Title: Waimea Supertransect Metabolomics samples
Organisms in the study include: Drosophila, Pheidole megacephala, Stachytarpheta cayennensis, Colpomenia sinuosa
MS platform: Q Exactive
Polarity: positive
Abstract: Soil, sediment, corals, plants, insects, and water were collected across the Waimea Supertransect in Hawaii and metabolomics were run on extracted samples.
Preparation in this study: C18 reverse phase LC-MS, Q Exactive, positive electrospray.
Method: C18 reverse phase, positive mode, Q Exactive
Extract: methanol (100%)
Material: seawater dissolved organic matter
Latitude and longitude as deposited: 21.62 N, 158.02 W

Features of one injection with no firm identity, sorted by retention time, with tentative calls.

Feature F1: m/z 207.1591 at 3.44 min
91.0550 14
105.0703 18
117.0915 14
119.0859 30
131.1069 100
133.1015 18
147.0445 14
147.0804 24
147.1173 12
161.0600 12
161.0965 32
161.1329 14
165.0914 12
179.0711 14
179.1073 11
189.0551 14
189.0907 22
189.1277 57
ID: C10H23O4+; most likely C10H22O4 as [M+H]+. No structure assigned.

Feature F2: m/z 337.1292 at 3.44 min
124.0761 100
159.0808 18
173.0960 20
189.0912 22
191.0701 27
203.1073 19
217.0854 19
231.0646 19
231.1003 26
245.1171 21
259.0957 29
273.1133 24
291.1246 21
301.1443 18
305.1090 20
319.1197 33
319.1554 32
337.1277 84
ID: Ion formula C17H21O7+; adduct and structure open. This scan alone may not settle the call.
Peak assignments: 159.0808: C11H11O+ | 173.0960: C12H13O+ | 189.0912: C12H13O2+ | 191.0701: C11H11O3+ | 203.1073: C13H15O2+ | 245.1171: C15H17O3+ (loss of C2H4O4) | 273.1133: C16H17O4+ (loss of CH2O2 + H2O) | 291.1246: C16H19O5+ (loss of CH2O2) | 319.1197: C17H19O6+ (loss of H2O) | 337.1277: C17H21O7+ precursor

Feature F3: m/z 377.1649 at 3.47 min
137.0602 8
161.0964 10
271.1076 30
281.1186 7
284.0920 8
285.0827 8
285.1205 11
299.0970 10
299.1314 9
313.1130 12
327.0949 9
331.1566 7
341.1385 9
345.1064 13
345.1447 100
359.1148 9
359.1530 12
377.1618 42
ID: Probably not a sample metabolite as such: calcium adduct ion, CaC14H31N3O4S+.

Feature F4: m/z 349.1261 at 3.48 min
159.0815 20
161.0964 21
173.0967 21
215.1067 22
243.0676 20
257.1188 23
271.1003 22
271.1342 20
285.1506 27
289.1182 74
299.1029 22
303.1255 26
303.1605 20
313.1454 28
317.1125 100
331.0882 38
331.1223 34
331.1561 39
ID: No formula scored well. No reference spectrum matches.

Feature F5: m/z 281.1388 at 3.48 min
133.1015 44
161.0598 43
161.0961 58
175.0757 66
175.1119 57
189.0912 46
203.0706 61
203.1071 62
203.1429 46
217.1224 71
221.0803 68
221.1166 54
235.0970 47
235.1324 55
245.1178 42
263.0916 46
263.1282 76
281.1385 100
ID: C15H21O5+; most likely C15H20O5 as [M+H]+. No structure assigned.
Peak assignments: 133.1015: C10H13+ | 161.0598: C10H9O2+ | 161.0961: C11H13O+ | 175.0757: C11H11O2+ | 175.1119: C12H15O+ | 189.0912: C12H13O2+ (loss of C3H8O3) | 203.0706: C12H11O3+ (loss of C3H10O2) | 203.1071: C13H15O2+ (loss of C2H6O3) | 203.1429: C14H19O+ (loss of CH2O4) | 217.1224: C14H17O2+ (loss of CH2O2 + H2O) | 235.0970: C13H15O4+ (loss of C2H6O) | 245.1178: C15H17O3+ (loss of 2 H2O) | 263.1282: C15H19O4+ (loss of H2O) | 281.1385: C15H21O5+ precursor

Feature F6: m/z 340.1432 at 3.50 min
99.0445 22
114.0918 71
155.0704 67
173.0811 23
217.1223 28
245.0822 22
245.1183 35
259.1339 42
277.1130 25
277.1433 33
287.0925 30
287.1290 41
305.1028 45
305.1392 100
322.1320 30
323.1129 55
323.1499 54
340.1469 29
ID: No formula scored well. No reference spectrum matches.

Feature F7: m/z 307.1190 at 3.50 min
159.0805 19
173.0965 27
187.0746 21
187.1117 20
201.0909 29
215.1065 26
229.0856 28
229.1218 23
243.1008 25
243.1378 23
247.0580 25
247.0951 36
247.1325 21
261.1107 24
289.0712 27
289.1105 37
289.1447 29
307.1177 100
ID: Tentative composition C16H19O6+. This scan alone may not settle the call.

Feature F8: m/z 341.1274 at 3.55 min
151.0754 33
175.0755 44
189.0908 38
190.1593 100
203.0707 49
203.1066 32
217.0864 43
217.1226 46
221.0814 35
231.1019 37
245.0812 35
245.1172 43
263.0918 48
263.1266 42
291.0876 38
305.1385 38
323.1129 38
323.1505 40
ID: Candidate ion formulas, none certain: C14H21N4O4S+ (81% of fragment height). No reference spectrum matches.

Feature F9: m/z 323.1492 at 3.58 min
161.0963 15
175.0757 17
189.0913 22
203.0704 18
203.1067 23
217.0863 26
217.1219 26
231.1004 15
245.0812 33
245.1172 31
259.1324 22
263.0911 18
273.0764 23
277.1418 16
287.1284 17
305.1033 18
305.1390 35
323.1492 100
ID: Reads as metal adduct ion.

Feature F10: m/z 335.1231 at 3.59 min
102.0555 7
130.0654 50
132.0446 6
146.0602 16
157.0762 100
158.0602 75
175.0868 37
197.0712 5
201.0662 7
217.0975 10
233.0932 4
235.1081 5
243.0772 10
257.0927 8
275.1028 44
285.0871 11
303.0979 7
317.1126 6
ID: Probably not a sample metabolite as such: calcium adduct ion, CaC8H24N4O6Na+.

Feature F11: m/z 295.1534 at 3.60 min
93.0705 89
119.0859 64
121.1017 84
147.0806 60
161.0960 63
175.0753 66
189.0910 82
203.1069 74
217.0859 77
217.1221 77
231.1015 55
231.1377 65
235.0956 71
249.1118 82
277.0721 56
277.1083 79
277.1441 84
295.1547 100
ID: C16H23O5+; most likely C16H22O5 as [M+H]+. No structure assigned.
Peak assignments: 93.0705: C7H9+ | 119.0859: C9H11+ | 121.1017: C9H13+ | 147.0806: C10H11O+ | 161.0960: C11H13O+ | 175.0753: C11H11O2+ | 189.0910: C12H13O2+ | 203.1069: C13H15O2+ (loss of C3H8O3) | 217.0859: C13H13O3+ (loss of C3H10O2) | 217.1221: C14H17O2+ (loss of C2H6O3) | 231.1015: C14H15O3+ (loss of C2H8O2) | 231.1377: C15H19O2+ (loss of CH2O2 + H2O) | 249.1118: C14H17O4+ (loss of C2H6O) | 277.1441: C16H21O4+ (loss of H2O) | 295.1547: C16H23O5+ precursor

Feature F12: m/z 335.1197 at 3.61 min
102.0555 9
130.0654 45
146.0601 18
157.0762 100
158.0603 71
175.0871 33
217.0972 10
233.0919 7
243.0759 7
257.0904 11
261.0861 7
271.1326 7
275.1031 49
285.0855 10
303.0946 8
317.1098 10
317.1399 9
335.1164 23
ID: Probably not a sample metabolite as such: calcium adduct ion, CaC8H24N4O6Na+.

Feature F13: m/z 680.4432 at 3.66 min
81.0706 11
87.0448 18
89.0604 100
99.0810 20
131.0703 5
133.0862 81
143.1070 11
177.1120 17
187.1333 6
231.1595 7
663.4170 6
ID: [M+NH4]+ of C30H62O15; a weak lead is OCCOCCOCCOCCOCCOCCOCCCCOCCOCCOCCOCCOCCOCCOCCO or something close to it.
Candidates for C30H62O15 [M+NH4]+, with the chance of each: CCOCCOCCOCCOCCOCCOCCOCCOCCOCCOCCOCCOCCOCCOCCO: 30% | OCCOCCOCCOCCOCCOCCOCCCCOCCOCCOCCOCCOCCOCCOCCO: 17% | something else: 53%
Peak assignments: 81.0706: C6H9+ | 87.0448: C4H7O2+ | 89.0604: C4H9O2+ | 99.0810: C6H11O+ | 131.0703: C6H11O3+ | 133.0862: C6H13O3+ | 143.1070: C8H15O2+ | 177.1120: C8H17O4+ | 187.1333: C10H19O3+ | 231.1595: C12H23O4+ | 663.4170: C30H63O15+ (loss of NH3)

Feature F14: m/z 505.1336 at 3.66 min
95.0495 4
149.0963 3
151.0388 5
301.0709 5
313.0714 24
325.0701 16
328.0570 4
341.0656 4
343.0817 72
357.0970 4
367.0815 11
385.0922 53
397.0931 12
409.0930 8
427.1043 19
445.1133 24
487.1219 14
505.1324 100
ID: Neutral losses: C2H4O2 to 445.1133, C6H10O5 to 343.0817, C6H12O6 to 325.0701. Candidate ion formulas, none certain: C17H30O15P+ (100% of fragment height); C18H26N4O11P+ (100% of fragment height); C22H26NaO12+ (100% of fragment height). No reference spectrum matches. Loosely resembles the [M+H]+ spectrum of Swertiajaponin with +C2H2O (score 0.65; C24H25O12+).

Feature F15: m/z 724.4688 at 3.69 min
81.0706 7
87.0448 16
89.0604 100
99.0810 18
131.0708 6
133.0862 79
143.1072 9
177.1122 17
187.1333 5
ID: C32H70NO16+; most likely C32H66O16 as [M+NH4]+. No structure assigned.
Peak assignments: 81.0706: C6H9+ | 87.0448: C4H7O2+ | 89.0604: C4H9O2+ | 99.0810: C6H11O+ | 131.0708: C6H11O3+ | 133.0862: C6H13O3+ | 143.1072: C8H15O2+ | 177.1122: C8H17O4+ | 187.1333: C10H19O3+
